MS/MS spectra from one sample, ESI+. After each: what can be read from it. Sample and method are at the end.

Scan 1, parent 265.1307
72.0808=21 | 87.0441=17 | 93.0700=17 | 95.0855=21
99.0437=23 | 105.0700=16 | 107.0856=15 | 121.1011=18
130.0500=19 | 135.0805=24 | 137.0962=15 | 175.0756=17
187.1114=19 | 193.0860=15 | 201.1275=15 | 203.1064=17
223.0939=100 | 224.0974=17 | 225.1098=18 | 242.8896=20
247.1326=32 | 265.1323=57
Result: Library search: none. Formula: undetermined. Small ions: 137.0962 C9H13O+, 135.0805 C9H11O+, 130.0500 C5H8NO3+, 121.1011 C9H13+, 107.0856 C8H11+, 105.0700 C8H9+, 99.0437 C5H7O2+, 95.0855 C7H11+, 93.0700 C7H9+, 87.0441 C4H7O2+, 72.0808 C4H10N+. Retention 79 s.

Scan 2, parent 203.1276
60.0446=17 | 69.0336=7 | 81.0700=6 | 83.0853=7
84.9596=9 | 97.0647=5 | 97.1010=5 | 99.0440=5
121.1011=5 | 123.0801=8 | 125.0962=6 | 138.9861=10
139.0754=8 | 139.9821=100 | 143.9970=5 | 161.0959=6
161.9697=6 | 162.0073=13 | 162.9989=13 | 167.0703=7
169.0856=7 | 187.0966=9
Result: The ion is C10H19O4+. This scan alone may not settle the call. Some main peaks are unassigned, so the spectrum may be mixed. Retention 80 s.

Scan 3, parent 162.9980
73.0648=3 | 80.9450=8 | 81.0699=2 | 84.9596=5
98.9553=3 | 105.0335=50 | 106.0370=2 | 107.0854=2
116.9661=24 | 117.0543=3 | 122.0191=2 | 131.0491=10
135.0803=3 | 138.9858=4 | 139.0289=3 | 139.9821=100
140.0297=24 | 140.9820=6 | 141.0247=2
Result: Likely inorganic or metal-containing ion. This scan alone may not settle the call. Confidence 0.78. Retention 80 s.

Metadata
Source given for the study: built environment
Mass spectrometer: Q Exactive
This injection: method: C18 positive ESI Q Exactive Plus; surface location: elevatorFloor; material: vinyl surface swab; extract: 50% ethanol; setting: office building
Study: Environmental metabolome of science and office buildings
